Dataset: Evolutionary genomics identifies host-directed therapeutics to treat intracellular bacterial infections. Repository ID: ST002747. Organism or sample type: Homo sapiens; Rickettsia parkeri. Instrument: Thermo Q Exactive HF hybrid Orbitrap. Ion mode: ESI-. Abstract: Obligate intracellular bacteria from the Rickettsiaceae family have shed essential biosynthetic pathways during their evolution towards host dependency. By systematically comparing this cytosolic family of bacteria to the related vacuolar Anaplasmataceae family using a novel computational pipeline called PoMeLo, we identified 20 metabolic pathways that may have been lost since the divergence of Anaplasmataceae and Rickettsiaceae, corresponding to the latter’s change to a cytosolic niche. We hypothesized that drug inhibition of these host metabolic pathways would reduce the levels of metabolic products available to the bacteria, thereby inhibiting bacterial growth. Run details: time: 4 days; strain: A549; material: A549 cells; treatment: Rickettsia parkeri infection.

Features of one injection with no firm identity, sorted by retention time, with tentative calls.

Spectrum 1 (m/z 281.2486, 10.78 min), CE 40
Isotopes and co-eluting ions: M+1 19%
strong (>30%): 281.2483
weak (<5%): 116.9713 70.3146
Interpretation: Ion formula probably C18H33O2-. This scan alone may not settle the call.

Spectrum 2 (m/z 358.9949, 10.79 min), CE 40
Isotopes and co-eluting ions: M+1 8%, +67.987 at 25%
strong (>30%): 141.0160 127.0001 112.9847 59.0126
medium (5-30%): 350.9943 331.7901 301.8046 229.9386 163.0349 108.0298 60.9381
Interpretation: Reads as salt cluster ion (C8H9O8F3Na3-).

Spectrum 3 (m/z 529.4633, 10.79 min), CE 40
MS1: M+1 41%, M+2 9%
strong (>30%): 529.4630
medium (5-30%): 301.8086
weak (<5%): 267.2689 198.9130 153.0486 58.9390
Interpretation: Ion formula probably C35H61O3-. This scan alone may not settle the call.

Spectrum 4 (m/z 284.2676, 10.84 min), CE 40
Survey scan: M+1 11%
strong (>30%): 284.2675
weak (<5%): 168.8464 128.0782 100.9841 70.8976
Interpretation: Ion formula probably C18H35O2-. What was isolated is the M+1 isotope of that ion.

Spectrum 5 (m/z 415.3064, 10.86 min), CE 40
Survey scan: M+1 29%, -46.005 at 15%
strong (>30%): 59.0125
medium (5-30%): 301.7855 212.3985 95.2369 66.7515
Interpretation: Ion formula probably C23H43O6-. This scan alone may not settle the call.

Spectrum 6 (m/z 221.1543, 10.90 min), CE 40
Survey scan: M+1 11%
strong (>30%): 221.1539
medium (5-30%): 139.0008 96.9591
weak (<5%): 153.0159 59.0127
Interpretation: Ion formula probably C14H21O2-. Possibly formed in the source.

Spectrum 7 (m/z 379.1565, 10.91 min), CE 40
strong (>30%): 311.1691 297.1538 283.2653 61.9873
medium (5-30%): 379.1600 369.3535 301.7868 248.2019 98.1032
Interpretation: Ion formula probably C18H28NaO5S-. This ion alone may not settle the call. The spectrum may be mixed.

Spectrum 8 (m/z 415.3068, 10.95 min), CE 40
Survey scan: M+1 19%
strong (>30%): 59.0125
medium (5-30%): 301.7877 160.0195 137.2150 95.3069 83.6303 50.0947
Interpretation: Ion formula probably C23H43O6-.

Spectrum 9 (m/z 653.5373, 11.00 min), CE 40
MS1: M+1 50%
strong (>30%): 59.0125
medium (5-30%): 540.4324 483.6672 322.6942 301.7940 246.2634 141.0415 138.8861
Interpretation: Ion formula probably C39H73O7-. Some main peaks are unassigned, so the spectrum may be mixed.

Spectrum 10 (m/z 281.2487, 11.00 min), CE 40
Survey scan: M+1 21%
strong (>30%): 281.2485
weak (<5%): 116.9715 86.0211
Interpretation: Ion formula probably C18H33O2-. This scan alone may not settle the call.

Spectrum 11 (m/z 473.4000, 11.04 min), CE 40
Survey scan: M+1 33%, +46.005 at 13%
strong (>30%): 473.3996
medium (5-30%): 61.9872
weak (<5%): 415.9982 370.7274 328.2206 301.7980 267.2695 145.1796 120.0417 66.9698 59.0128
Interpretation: Ion formula probably C31H53O3-. This scan alone may not settle the call.

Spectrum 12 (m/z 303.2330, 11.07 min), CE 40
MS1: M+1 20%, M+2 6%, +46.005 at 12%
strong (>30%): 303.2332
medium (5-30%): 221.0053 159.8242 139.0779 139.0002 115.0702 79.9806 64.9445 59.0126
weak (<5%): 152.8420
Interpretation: The ion is C20H31O2-. This scan alone may not settle the call.

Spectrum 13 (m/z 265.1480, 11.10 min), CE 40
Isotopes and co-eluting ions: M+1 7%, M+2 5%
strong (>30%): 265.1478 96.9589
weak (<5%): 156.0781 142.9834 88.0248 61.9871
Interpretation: The ion is C12H25O4S-. This scan alone may not settle the call.

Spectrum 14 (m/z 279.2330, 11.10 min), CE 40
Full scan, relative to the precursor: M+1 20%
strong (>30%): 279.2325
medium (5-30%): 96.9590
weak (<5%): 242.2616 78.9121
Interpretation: Ion formula probably C18H31O2-.

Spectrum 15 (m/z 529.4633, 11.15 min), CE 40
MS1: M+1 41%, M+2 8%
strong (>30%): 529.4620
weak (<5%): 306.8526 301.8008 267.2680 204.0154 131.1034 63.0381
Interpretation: Ion formula probably C35H61O3-. This scan alone may not settle the call.

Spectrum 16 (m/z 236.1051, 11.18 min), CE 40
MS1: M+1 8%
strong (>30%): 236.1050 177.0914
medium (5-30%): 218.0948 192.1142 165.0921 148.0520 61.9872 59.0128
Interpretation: Mass differences fit H2O to 218.0948, CO2 to 192.1142. Formula: undetermined. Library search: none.
